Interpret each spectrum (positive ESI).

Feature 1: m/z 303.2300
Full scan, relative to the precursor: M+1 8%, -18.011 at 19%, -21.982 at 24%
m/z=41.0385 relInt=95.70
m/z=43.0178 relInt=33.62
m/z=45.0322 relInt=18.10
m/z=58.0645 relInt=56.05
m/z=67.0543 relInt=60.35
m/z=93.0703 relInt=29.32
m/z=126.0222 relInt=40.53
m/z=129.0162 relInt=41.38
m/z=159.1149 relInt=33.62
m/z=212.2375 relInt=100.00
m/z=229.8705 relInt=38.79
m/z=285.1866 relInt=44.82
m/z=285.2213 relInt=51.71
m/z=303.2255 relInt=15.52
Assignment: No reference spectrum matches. Formula: undetermined. Small ions: 67.0543 C5H7+, 58.0645 C3H8N+, 43.0178 C2H3O+, 41.0385 C3H5+. Elutes at 12.1 min. Collision energy 20.

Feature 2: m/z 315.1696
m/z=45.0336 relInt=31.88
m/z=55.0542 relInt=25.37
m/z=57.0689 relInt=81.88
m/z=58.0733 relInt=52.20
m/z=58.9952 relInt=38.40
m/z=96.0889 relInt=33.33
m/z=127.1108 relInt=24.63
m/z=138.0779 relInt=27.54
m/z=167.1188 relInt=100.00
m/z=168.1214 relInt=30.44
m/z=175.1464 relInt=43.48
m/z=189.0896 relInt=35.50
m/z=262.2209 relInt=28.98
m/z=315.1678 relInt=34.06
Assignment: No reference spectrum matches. Formula: undetermined. Small ions: 55.0542 C4H7+, 45.0336 C2H5O+. Elutes at 12.1 min. Collision energy 20.

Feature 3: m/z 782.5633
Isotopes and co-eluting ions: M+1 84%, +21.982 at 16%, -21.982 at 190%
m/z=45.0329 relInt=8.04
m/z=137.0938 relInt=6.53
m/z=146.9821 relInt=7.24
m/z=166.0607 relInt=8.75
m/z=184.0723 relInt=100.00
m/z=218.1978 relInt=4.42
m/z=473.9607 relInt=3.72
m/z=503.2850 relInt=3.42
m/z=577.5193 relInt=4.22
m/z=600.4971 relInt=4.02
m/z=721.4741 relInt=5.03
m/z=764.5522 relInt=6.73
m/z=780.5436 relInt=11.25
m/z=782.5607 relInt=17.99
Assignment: Ion formula probably C42H82NNaO8P+. Elutes at 12.1 min. Collision energy 20.
Peak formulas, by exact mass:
  45.0329: C2H5O+
  137.0938: C7H14NaO+
  146.9821: C2H5NaO4P+
  764.5522: C42H80NNaO7P+
  782.5607: precursor

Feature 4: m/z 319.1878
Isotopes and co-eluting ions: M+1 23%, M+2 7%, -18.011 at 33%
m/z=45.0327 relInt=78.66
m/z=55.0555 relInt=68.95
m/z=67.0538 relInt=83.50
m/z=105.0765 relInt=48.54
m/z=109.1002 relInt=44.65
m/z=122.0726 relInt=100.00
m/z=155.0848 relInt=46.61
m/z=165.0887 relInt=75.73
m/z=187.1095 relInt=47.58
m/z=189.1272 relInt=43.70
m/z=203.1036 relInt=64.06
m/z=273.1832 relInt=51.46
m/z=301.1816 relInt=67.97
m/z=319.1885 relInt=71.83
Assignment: Ion formula probably C19H27O4+. This scan alone may not settle the call. Elutes at 12.1 min. Collision energy 20.

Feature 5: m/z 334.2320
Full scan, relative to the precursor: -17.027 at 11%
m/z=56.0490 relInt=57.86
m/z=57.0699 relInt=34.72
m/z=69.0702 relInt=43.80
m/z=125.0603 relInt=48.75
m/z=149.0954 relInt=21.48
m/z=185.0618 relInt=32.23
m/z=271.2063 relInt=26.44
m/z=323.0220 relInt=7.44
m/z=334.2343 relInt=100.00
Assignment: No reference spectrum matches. Formula: undetermined. Small ions: 69.0702 C5H9+, 57.0699 C4H9+, 56.0490 C3H6N+. Elutes at 12.1 min. Collision energy 20.

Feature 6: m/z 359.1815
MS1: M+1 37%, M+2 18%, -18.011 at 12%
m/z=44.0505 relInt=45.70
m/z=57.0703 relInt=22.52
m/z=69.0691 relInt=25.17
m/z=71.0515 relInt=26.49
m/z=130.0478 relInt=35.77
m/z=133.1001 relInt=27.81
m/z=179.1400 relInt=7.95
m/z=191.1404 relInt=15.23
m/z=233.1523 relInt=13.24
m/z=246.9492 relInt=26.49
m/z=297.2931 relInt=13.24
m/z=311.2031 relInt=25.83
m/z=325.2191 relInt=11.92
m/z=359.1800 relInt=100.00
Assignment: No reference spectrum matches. Formula: undetermined. Small ions: 133.1001 C10H13+, 69.0691 C5H9+. Elutes at 12.1 min. Collision energy 20.

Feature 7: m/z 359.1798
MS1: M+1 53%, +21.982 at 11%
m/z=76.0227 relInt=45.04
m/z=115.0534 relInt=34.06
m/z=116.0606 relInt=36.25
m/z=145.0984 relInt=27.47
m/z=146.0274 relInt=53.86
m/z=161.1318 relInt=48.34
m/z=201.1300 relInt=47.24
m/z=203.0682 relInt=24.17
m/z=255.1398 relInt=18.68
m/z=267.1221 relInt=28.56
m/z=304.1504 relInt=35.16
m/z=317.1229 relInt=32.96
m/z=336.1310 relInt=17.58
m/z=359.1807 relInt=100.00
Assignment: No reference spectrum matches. Formula: undetermined. Small ions: 161.1318 C12H17+, 115.0534 C9H7+. Elutes at 12.1 min. Collision energy 20.

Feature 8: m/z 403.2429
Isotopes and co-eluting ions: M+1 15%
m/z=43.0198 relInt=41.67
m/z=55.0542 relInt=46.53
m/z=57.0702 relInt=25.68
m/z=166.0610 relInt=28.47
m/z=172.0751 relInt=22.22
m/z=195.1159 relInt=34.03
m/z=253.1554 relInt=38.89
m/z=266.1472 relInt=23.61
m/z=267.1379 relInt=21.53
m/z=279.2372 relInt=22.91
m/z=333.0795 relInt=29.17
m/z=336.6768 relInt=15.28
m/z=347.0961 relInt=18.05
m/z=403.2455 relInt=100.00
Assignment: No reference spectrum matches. Formula: undetermined. Small ions: 57.0702 C4H9+, 55.0542 C4H7+. Elutes at 12.1 min. Collision energy 20.

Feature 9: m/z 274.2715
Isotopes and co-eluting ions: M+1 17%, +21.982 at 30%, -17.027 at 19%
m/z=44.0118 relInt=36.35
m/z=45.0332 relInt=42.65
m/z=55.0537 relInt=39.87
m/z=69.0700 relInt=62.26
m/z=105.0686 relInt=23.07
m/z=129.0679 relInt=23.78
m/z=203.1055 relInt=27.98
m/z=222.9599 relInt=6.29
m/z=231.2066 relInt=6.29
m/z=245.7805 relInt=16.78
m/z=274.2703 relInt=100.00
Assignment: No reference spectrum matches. Formula: undetermined. Small ions: 69.0700 C5H9+, 55.0537 C4H7+, 45.0332 C2H5O+. Elutes at 12.1 min. Collision energy 20.

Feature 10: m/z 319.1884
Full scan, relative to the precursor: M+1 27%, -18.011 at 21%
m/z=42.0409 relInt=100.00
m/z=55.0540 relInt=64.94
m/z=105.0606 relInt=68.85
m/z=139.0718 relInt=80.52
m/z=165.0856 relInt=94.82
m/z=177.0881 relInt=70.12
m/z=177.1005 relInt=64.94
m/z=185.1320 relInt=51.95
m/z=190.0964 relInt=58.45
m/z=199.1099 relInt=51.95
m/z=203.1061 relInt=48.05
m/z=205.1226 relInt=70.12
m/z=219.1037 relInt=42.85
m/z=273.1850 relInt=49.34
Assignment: Ion formula probably C19H27O4+. Some main peaks are unassigned, so the spectrum may be mixed. Elutes at 12.1 min. Collision energy 20.

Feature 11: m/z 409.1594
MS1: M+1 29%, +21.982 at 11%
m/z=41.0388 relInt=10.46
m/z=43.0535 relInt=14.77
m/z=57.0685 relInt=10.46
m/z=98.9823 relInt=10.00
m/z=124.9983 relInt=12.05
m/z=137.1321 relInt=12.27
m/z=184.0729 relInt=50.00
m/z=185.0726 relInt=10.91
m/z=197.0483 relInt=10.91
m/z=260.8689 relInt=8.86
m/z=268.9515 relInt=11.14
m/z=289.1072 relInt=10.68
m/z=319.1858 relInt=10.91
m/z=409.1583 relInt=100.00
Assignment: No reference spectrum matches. Formula: undetermined. Small ions: 137.1321 C10H17+, 43.0535 C3H7+, 41.0388 C3H5+. Elutes at 12.1 min. Collision energy 20.

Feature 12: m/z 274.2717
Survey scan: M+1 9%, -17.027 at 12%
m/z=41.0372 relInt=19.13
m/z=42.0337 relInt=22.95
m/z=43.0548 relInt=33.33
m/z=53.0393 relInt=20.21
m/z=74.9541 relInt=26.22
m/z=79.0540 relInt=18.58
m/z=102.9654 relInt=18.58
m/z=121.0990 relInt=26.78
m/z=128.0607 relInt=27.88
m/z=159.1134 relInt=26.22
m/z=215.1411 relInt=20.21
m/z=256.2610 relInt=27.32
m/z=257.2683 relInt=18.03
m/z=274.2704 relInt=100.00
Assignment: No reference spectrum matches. Formula: undetermined. Precursor loses H2O to 256.2610. Small ions: 42.0337 C2H4N+. Elutes at 12.1 min. Collision energy 20.

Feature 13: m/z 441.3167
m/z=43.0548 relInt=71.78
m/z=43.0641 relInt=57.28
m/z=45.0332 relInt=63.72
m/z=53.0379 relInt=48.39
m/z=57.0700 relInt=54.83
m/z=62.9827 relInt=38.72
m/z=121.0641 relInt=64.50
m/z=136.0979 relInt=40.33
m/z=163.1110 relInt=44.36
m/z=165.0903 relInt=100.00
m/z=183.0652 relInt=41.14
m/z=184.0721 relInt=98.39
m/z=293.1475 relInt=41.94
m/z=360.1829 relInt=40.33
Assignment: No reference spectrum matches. Formula: undetermined. Small ions: 163.1110 C11H15O+, 121.0641 C8H9O+, 57.0700 C4H9+, 53.0379 C4H5+, 45.0332 C2H5O+. The spectrum may be mixed. Elutes at 12.1 min. Collision energy 20.

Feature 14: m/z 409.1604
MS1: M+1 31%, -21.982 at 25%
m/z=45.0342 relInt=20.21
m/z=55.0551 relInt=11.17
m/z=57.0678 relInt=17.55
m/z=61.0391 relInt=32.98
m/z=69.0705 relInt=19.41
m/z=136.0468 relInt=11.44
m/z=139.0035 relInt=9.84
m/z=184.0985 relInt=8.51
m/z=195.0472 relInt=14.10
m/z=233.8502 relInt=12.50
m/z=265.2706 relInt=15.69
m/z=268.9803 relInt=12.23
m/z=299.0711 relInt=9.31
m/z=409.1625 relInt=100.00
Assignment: Ion formula probably C22H26NaO6+. This scan alone may not settle the call. Elutes at 12.1 min. Collision energy 20.

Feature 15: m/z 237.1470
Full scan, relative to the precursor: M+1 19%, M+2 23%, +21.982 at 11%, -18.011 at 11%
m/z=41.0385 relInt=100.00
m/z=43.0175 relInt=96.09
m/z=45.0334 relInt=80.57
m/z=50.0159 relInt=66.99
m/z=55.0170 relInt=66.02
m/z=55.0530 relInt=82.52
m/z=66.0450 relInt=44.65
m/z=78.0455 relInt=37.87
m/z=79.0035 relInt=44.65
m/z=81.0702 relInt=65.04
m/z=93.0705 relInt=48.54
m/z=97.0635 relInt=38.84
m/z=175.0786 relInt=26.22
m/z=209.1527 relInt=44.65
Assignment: Ion formula probably C14H21O3+. Elutes at 12.1 min. Collision energy 20.
Peak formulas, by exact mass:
  41.0385: C3H5+
  43.0175: C2H3O+
  45.0334: C2H5O+
  50.0159: C4H2+•
  55.0170: C3H3O+
  78.0455: C6H6+•
  81.0702: C6H9+
  93.0705: C7H9+
  97.0635: C6H9O+
  209.1527: C13H21O2+

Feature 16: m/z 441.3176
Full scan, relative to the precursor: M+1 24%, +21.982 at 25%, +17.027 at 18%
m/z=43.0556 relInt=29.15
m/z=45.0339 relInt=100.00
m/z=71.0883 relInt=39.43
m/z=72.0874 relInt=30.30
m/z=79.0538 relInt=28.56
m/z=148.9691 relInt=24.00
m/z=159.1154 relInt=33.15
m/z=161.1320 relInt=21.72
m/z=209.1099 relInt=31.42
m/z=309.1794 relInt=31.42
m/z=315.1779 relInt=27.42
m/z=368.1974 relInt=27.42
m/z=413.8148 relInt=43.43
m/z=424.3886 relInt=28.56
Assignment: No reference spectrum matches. Formula: undetermined. Small ions: 161.1320 C12H17+, 79.0538 C6H7+, 45.0339 C2H5O+. Elutes at 12.1 min. Collision energy 20.

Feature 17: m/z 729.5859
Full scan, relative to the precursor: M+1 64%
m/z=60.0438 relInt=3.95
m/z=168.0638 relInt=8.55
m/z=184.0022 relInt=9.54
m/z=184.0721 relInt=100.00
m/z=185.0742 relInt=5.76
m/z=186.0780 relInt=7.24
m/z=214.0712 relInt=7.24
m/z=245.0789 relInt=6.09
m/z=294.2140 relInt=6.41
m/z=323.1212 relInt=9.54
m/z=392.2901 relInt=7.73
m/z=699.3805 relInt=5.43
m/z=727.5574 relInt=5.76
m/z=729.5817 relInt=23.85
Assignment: Probably SM 36:2;O2, C41H81N2O6P, as [M+H]+. Elutes at 12.1 min. Collision energy 20.
Peak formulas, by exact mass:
  184.0721: C5H15NO4P+
  392.2901: C20H43NO4P+
  729.5817: precursor

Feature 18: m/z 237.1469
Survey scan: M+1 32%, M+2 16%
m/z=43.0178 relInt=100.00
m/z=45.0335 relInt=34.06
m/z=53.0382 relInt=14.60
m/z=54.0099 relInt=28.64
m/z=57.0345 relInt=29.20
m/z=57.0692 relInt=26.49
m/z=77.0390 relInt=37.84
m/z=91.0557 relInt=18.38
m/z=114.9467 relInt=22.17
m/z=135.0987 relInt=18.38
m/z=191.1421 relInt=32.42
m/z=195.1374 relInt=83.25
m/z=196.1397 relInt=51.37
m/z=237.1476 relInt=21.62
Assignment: Ion C14H21O3+, likely [M+H]+ of C14H20O3; structure open. This scan alone may not settle the call. Elutes at 12.1 min. Collision energy 20.
Peak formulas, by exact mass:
  43.0178: C2H3O+
  45.0335: C2H5O+
  53.0382: C4H5+
  57.0692: C4H9+
  77.0390: C6H5+
  191.1421: C13H19O+
  195.1374: C12H19O2+
  237.1476: precursor

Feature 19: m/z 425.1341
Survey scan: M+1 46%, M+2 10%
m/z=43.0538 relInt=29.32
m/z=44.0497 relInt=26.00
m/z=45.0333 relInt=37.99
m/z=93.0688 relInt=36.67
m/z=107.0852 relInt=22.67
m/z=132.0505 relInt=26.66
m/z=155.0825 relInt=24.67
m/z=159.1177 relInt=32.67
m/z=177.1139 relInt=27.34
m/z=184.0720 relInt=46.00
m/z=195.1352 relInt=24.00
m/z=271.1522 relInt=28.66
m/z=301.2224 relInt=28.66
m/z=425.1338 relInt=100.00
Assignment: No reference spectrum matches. Formula: undetermined. Small ions: 107.0852 C8H11+, 45.0333 C2H5O+, 44.0497 C2H6N+, 43.0538 C3H7+. Elutes at 12.1 min. Collision energy 20.

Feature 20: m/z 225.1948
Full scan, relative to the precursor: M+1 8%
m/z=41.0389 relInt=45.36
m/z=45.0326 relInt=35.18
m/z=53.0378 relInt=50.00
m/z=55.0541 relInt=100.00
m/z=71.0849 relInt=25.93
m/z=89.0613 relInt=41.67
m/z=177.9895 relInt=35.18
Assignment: Ion C13H25N2O+, likely [M+H]+ of C13H24N2O; structure open. Elutes at 12.1 min. Collision energy 20.
Peak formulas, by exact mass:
  41.0389: C3H5+
  45.0326: C2H5O+
  53.0378: C4H5+
  55.0541: C4H7+
  71.0849: C5H11+
Possible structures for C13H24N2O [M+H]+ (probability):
  Dicyclohexylurea, O=C(NC1CCCCC1)NC1CCCCC1: 0.26
  not listed: 0.74

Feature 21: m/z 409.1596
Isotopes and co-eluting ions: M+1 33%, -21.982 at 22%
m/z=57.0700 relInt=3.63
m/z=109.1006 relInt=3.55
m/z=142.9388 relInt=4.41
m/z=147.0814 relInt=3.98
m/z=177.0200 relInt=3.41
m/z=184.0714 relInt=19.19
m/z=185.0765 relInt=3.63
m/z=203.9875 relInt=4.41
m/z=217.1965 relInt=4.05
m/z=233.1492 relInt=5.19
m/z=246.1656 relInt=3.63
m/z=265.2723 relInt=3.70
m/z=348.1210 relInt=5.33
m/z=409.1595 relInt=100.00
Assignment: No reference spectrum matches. Formula: undetermined. Small ions: 109.1006 C8H13+, 57.0700 C4H9+. Elutes at 12.1 min. Collision energy 20.

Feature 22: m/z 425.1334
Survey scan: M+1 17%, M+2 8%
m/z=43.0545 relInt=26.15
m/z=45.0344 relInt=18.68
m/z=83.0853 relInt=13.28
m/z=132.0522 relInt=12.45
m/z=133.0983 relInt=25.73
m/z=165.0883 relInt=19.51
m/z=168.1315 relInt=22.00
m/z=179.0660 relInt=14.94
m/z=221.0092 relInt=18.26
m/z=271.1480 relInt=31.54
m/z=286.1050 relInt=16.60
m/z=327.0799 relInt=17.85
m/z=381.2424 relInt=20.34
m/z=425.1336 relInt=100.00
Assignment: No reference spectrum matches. Formula: undetermined. Small ions: 83.0853 C6H11+, 43.0545 C3H7+. Elutes at 12.1 min. Collision energy 20.

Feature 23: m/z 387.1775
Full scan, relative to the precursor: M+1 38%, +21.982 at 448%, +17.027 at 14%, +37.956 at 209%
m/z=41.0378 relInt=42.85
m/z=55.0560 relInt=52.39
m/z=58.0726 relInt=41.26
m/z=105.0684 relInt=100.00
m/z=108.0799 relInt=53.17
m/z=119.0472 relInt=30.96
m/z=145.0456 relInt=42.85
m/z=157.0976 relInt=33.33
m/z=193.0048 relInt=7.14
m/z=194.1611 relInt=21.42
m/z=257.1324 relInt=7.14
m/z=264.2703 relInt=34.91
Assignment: Ion formula probably C22H27O6+. This scan alone may not settle the call. Some main peaks are unassigned, so the spectrum may be mixed. Elutes at 12.1 min. Collision energy 20.

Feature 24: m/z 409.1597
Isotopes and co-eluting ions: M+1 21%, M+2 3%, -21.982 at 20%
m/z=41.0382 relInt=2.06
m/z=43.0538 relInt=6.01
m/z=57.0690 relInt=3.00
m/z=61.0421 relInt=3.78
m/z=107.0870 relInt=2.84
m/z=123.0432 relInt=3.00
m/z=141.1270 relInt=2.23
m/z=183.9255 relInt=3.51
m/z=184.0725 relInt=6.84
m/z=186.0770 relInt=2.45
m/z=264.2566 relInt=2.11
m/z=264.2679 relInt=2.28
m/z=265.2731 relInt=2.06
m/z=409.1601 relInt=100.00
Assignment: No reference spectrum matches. Formula: undetermined. Small ions: 141.1270 C9H17O+, 57.0690 C4H9+, 43.0538 C3H7+, 41.0382 C3H5+. Elutes at 12.1 min. Collision energy 20.

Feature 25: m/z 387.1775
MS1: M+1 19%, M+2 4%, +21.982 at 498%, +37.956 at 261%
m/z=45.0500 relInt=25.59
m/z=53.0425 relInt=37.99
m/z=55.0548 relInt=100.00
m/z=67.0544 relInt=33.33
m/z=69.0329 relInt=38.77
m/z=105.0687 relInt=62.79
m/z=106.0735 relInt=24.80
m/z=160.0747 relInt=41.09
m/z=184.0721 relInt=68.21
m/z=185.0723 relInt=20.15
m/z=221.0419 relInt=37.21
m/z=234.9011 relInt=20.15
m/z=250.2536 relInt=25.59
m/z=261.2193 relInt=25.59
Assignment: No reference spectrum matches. Formula: undetermined. Small ions: 69.0329 C4H5O+, 67.0544 C5H7+. Elutes at 12.1 min. Collision energy 20.

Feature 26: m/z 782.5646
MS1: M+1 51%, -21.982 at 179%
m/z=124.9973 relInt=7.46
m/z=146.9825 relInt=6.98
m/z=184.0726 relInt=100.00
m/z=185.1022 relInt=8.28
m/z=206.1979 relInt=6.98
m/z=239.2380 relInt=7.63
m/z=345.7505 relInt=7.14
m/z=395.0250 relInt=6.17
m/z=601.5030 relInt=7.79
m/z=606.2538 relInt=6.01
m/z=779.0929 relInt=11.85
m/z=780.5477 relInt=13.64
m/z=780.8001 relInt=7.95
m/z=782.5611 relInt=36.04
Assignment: Tentatively the lipid PC 36:4 (C44H80NO8P, [M+H]+). Elutes at 12.1 min. Collision energy 20.
Peak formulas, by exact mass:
  184.0726: C5H15NO4P+
  782.5611: precursor

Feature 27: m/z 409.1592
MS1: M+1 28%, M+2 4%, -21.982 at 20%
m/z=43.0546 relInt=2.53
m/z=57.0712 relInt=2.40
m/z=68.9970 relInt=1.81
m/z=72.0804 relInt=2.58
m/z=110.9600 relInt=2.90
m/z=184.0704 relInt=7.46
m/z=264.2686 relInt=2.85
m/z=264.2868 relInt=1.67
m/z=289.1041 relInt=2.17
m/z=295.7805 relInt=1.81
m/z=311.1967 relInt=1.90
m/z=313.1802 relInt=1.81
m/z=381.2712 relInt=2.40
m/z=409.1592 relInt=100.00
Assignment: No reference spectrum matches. Formula: undetermined. Small ions: 72.0804 C4H10N+, 43.0546 C3H7+. Elutes at 12.2 min. Collision energy 20.

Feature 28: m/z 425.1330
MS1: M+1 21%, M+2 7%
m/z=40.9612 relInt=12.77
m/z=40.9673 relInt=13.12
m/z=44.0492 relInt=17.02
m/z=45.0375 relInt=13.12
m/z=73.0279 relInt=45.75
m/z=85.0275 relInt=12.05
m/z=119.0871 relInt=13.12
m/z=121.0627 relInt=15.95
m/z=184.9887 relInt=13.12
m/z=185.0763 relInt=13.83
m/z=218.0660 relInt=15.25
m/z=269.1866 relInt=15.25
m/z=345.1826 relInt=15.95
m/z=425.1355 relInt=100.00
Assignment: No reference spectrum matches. Formula: undetermined. Small ions: 85.0275 C4H5O2+, 73.0279 C3H5O2+, 44.0492 C2H6N+. Elutes at 12.2 min. Collision energy 20.

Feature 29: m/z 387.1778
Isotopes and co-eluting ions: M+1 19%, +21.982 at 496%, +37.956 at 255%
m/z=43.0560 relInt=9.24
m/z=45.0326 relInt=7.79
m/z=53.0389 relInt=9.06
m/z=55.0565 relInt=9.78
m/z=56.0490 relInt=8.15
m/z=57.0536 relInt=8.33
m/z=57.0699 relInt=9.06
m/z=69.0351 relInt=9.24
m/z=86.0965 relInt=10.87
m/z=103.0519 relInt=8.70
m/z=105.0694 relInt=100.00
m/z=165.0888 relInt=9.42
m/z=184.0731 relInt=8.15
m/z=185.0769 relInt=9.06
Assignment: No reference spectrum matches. Formula: undetermined. Small ions: 105.0694 C8H9+, 86.0965 C5H12N+, 57.0699 C4H9+, 56.0490 C3H6N+, 53.0389 C4H5+. Elutes at 12.2 min. Collision energy 20.

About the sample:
Organism or sample type: Homo sapiens
Acquired on: Bruker TIMS tof MS
Study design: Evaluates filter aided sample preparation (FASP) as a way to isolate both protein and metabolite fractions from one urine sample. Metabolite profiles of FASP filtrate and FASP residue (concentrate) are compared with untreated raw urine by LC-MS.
Material: urine
Extract: FASP residue (concentrate)
Run details: chromatography: Reversed phase; Bruker Intensity Solo 1.8 C18-2 (2.1 × 100 mm 1.8 μm 90 Å)
Data set: Evaluation of FASP protocol for a mass spectrometry based multiomics analysis of urine sample
Repository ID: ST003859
